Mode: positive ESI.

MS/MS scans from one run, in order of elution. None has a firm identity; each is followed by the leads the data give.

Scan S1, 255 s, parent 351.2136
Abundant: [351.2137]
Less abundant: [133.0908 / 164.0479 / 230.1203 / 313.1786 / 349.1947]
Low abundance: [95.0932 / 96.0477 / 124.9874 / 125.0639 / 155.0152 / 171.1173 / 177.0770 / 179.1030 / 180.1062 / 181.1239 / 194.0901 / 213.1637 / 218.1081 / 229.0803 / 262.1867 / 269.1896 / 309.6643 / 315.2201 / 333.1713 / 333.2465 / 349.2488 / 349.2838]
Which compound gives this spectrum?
Best ion formula, uncertain: C18H32NaO5+. A better scan would help confirm this.

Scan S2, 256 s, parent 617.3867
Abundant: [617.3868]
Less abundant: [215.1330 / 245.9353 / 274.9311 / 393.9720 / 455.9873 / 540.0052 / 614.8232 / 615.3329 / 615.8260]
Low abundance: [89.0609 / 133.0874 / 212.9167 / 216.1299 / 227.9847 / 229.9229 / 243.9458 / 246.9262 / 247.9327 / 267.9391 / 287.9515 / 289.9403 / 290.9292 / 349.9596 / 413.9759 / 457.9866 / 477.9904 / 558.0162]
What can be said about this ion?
Best ion formula, uncertain: C30H58NaO11+. A better scan would help confirm this.

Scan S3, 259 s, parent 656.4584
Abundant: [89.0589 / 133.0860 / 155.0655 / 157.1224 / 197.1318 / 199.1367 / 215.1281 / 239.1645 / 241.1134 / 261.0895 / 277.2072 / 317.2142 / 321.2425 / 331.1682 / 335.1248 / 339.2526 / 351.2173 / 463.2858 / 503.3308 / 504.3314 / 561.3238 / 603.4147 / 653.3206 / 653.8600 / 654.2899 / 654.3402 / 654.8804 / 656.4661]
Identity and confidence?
Low-mass fragments fit 157.1224 C9H17O2+.

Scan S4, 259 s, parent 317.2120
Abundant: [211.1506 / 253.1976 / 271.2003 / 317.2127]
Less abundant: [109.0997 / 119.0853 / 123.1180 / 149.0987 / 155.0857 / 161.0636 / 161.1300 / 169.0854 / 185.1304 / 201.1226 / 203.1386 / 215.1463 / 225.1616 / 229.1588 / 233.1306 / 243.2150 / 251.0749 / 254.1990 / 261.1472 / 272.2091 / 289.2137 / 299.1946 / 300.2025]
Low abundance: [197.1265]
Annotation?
Best ion formula, uncertain: C20H29O3+.

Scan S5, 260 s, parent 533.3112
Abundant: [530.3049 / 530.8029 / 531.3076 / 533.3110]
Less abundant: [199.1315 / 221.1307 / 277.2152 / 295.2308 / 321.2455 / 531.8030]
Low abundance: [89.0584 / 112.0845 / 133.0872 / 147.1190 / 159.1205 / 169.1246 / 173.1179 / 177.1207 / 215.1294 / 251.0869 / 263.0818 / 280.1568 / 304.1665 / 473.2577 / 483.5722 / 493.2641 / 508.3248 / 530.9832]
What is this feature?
Best ion formula, uncertain: C30H45O8+. A better scan would help confirm this.

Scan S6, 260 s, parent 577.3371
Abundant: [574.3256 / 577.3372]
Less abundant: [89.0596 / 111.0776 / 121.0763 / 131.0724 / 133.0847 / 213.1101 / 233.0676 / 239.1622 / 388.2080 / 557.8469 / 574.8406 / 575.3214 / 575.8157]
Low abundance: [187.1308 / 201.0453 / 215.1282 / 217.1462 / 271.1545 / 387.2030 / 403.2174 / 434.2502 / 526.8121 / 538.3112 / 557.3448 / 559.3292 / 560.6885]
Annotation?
Best ion formula, uncertain: C32H49O9+. A better scan would help confirm this.

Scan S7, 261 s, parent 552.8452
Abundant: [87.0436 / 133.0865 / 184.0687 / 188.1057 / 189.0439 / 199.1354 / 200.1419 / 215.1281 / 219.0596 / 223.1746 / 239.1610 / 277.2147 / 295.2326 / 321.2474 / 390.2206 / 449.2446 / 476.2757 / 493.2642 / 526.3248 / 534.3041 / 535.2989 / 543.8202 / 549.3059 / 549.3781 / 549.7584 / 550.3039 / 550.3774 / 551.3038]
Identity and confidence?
No annotation.

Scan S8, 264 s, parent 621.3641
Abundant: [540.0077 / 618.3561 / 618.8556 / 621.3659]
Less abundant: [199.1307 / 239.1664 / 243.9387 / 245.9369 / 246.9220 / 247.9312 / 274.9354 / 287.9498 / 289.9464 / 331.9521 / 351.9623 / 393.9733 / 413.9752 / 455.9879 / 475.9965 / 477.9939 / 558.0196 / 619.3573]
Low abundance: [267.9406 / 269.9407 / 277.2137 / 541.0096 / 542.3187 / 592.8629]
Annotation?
Best ion formula, uncertain: C34H53O10+. The call may need more than this one scan. Some main peaks are unassigned, so the spectrum may be mixed.

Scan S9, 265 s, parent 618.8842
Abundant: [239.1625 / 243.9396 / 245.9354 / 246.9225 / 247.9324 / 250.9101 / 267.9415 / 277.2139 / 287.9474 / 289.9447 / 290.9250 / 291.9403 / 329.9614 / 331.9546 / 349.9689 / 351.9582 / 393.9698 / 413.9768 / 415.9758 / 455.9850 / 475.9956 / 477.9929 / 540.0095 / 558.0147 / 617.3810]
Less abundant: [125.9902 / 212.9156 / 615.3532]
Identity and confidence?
Reads as inorganic or metal-containing ion. (p = 0.80)

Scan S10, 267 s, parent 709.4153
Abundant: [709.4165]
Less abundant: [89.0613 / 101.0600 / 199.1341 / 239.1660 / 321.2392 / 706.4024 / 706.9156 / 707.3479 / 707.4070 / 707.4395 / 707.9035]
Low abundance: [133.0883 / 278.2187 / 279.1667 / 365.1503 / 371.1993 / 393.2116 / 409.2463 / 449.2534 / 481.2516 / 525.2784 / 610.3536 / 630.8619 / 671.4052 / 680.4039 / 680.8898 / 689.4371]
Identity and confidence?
Low-mass fragments fit 101.0600 C5H9O2+.

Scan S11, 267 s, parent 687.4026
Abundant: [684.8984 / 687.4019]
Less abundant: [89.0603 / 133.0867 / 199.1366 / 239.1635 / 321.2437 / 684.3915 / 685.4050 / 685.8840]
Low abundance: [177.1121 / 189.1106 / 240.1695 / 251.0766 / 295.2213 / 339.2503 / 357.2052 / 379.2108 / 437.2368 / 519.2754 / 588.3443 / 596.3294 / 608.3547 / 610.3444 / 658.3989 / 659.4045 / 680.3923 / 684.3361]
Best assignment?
Low-mass fragments fit 89.0603 C4H9O2+.

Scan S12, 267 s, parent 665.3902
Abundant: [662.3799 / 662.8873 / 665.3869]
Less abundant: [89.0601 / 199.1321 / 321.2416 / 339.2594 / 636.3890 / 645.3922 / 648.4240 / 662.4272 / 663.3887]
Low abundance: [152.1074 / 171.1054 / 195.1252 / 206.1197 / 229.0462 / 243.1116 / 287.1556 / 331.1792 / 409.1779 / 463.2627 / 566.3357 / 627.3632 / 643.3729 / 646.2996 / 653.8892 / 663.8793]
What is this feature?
Low-mass fragments fit 152.1074 C9H14NO+, 89.0601 C4H9O2+.

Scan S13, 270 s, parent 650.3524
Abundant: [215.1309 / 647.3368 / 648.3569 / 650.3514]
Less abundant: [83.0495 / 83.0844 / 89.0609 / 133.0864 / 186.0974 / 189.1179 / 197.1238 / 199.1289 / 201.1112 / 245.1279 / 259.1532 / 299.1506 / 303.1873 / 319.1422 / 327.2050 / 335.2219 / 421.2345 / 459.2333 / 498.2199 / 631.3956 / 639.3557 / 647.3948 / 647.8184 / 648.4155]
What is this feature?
Low-mass fragments fit 83.0495 C5H7O+.

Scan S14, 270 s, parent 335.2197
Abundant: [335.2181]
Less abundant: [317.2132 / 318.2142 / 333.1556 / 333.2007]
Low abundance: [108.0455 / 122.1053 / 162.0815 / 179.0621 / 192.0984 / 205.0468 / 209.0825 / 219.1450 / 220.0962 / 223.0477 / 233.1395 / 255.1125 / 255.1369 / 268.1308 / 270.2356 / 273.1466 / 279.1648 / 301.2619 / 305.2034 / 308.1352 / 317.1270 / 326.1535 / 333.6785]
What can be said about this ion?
Best ion formula, uncertain: C18H32NaO4+. A better scan would help confirm this.

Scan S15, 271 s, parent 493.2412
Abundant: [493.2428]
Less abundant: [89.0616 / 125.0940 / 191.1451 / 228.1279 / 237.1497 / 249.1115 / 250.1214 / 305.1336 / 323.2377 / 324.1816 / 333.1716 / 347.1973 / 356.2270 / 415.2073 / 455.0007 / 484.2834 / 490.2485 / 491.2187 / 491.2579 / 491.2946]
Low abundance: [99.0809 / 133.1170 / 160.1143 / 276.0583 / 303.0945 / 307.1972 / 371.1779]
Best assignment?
Best ion formula, uncertain: C24H38NaO9+. Another ion of the same compound would help confirm this.

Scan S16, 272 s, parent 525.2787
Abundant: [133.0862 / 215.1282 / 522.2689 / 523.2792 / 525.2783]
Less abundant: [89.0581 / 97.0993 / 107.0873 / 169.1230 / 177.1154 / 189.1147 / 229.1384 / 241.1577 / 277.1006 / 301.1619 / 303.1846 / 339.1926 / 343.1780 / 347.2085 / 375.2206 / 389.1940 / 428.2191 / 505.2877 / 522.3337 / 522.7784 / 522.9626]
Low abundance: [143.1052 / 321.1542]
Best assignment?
Low-mass fragments fit 169.1230 C10H17O2+.

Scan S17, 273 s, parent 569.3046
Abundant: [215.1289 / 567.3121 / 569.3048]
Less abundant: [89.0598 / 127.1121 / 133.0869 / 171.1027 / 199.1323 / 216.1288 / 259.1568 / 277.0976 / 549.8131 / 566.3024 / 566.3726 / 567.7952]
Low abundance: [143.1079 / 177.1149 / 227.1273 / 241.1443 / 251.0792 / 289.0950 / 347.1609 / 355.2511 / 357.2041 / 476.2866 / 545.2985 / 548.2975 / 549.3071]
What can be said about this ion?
Low-mass fragments fit 127.1121 C8H15O+, 89.0598 C4H9O2+.

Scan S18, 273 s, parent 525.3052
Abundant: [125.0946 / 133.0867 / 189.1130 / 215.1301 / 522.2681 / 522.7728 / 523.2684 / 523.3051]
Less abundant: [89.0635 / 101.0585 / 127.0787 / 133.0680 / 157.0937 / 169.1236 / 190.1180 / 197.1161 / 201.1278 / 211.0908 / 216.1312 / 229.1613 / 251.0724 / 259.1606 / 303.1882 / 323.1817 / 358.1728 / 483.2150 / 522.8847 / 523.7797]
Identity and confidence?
Best ion formula, uncertain: C28H45O9+. A better scan would help confirm this.

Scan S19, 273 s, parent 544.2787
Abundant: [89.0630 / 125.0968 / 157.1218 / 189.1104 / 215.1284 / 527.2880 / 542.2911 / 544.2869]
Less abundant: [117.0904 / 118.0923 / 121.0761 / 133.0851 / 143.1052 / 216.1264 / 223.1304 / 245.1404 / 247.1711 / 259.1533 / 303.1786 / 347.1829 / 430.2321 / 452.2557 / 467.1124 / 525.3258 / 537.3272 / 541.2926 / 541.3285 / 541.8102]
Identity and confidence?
Low-mass fragments fit 125.0968 C8H13O+, 121.0761 C7H9N2+.
